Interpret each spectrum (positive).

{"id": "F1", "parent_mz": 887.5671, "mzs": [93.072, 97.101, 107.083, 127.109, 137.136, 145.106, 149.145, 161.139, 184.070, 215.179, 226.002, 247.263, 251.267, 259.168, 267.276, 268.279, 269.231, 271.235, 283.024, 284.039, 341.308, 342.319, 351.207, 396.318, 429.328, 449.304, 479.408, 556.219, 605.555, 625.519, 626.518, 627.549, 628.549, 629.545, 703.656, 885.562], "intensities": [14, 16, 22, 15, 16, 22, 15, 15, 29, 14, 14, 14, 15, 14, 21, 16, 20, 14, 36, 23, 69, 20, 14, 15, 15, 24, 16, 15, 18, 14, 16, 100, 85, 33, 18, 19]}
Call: A weak lead: PI 38:4, C47H83O13P, [M+H]+. A better scan would help confirm this. RT 699 s.

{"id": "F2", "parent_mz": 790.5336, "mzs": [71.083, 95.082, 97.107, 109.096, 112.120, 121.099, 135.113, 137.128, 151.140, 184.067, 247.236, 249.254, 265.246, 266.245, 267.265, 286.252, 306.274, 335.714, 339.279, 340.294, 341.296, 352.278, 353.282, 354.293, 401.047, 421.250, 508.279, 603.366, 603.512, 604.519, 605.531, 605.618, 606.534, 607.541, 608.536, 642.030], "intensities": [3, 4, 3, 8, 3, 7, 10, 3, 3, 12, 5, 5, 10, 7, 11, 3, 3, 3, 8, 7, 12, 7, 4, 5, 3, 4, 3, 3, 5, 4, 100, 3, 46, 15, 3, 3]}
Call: Ion formula probably C43H78NNaO8P+. Another ion of the same compound would help confirm this. RT 653 s.

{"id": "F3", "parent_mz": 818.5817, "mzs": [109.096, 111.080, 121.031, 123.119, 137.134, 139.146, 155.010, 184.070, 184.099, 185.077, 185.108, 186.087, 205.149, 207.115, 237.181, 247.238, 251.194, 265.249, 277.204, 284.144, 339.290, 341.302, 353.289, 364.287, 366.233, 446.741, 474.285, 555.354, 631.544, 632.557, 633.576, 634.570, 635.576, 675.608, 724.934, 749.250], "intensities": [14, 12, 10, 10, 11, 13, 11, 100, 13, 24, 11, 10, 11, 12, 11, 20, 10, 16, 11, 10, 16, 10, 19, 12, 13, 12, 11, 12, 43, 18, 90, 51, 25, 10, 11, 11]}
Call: Ion formula probably C44H85NO10P+. A better scan would help confirm this. RT 673 s.

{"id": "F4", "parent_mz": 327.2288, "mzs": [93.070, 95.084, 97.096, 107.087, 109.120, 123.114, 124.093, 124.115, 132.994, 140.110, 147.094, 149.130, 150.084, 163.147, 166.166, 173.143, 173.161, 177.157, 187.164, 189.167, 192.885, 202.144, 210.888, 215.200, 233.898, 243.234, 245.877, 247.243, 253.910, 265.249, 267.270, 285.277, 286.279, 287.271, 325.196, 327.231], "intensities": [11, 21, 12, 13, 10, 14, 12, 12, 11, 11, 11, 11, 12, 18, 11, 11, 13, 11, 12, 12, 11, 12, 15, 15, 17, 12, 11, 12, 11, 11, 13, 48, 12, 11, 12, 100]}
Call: Ion formula probably C22H31O2+. The call may need more than this one scan. Some main peaks are unassigned, so the spectrum may be mixed. RT 623 s.

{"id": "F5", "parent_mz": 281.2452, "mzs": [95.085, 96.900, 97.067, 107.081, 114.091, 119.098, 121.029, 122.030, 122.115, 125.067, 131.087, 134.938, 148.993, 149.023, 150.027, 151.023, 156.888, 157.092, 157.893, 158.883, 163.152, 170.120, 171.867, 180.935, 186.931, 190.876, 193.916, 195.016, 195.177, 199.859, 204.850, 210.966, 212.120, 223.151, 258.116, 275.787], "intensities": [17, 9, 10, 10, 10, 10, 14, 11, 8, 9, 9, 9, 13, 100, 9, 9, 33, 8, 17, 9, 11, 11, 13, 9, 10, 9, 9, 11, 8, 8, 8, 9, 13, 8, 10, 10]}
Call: Ion formula probably C18H33O2+. A better scan would help confirm this. Some main peaks are unassigned, so the spectrum may be mixed. RT 453 s.

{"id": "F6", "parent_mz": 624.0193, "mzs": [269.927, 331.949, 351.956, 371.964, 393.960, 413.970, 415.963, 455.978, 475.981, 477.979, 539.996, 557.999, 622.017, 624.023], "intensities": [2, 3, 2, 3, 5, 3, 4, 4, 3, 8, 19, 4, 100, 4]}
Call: Likely inorganic or metal-containing ion. RT 577 s.

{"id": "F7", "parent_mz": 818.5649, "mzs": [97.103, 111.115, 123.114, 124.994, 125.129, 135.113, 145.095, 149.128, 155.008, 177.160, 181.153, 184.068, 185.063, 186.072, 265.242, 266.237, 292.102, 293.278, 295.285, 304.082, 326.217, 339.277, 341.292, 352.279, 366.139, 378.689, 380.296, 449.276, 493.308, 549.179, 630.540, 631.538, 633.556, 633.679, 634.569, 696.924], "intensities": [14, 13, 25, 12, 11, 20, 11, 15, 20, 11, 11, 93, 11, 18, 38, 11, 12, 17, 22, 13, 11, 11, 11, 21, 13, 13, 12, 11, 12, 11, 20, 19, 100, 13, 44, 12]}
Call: Ion formula probably C47H81NO8P+. RT 675 s.

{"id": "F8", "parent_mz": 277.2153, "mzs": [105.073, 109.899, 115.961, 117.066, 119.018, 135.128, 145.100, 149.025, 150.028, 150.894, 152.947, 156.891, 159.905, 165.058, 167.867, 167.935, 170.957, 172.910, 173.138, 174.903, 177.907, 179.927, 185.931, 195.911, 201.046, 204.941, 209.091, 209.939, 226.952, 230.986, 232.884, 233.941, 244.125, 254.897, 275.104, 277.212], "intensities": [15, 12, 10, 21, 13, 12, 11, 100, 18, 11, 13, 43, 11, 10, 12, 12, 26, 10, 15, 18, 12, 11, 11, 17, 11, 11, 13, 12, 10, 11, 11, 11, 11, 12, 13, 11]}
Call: Ion formula C18H29O2+; adduct and structure open. A better scan would help confirm this. Some main peaks are unassigned, so the spectrum may be mixed. RT 401 s.

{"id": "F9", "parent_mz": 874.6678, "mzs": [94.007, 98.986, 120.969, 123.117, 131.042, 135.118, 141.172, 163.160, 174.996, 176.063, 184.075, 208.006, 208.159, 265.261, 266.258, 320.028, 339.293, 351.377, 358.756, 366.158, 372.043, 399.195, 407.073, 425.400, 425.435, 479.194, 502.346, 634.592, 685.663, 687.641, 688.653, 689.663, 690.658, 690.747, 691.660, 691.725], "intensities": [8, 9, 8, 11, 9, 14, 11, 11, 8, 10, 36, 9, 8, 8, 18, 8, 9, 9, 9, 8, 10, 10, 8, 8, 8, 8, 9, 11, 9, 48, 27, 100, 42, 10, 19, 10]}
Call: By mass alone: 135.118 C10H15+, 123.117 C9H15+. No confident formula. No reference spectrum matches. RT 730 s.

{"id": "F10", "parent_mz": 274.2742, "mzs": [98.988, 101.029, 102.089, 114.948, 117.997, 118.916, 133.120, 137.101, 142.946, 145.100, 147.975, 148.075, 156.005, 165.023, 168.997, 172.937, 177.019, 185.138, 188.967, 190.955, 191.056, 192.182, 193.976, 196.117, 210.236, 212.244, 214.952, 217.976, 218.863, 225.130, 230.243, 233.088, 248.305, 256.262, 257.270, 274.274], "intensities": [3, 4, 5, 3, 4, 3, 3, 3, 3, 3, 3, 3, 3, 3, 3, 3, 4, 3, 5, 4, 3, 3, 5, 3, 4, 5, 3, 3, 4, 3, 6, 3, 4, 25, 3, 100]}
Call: Precursor loses H2O to 256.262. Ion formula probably C16H36NO2+. RT 243 s.

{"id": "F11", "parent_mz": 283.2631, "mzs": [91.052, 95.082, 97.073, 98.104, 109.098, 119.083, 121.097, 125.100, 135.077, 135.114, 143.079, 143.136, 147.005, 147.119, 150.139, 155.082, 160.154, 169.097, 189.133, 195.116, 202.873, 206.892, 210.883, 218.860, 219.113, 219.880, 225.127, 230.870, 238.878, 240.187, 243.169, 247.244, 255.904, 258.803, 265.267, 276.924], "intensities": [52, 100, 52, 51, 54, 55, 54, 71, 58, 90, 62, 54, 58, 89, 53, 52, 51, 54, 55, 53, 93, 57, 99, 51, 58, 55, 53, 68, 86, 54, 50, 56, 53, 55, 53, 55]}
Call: Precursor loses 2 H2O to 247.244. Ion formula probably C18H35O2+. Some main peaks are unassigned, so the spectrum may be mixed. RT 506 s.

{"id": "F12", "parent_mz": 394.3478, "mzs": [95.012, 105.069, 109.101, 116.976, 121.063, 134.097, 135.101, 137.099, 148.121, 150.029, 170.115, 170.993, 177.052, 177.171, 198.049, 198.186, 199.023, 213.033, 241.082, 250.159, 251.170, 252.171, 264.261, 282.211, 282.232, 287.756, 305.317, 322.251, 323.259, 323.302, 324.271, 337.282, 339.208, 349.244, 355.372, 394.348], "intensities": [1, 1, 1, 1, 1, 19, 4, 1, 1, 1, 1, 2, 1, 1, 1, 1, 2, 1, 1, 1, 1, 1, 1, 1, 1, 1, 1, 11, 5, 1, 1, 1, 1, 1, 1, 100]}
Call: Fragment formulas: 322.251 C23H32N+, 305.317 C22H41+, 134.097 C9H12N+, 105.069 C8H9+. [M+H]+ of C28H43N; best candidate, uncertain: DODPA, CC(C)(C)CC(C)(C)c1ccc(Nc2ccc(C(C)(C)CC(C)(C)C)cc2)cc1. Class: Benzene and substituted derivatives. RT 748 s.
Possible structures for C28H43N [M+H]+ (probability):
DODPA, CC(C)(C)CC(C)(C)c1ccc(Nc2ccc(C(C)(C)CC(C)(C)C)cc2)cc1 (60%)
CCC(C)CC(C)(C)c1ccc(Nc2ccc(C(C)(C)CC(C)(C)C)cc2)cc1 (5%)
none of these (35%)

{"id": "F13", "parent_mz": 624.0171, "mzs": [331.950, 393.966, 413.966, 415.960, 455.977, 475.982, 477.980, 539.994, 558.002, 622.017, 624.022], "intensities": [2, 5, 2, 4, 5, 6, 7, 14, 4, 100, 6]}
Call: Likely inorganic or metal-containing ion. RT 771 s.

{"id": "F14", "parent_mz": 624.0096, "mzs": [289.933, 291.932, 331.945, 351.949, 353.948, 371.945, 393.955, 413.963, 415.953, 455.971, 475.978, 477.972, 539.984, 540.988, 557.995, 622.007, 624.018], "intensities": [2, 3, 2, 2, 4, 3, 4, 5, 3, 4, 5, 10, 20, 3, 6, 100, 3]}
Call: Likely inorganic or metal-containing ion. RT 659 s.

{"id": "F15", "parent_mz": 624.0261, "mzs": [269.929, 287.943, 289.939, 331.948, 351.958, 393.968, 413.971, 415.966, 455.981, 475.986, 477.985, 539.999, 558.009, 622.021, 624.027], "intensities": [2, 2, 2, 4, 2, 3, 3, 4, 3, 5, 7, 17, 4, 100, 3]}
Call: Likely inorganic or metal-containing ion. A better scan would help confirm this. RT 773 s.

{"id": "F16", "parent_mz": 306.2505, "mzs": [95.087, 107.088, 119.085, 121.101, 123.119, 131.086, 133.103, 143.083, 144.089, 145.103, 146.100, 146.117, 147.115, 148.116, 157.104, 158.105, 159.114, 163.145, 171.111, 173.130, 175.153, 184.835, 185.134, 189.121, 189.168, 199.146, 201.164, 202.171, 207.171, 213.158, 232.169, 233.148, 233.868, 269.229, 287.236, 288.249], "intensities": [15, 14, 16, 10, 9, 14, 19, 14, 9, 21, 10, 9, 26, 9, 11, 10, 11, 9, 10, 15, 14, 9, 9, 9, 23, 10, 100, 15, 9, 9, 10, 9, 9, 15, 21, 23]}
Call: No confident formula. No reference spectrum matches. RT 434 s.

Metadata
Acquired on: maXis
This injection: method: aqueous extract, maXis; run type: blank
Project: Human dataset
Keywords: Human, Gastrointestinal tract
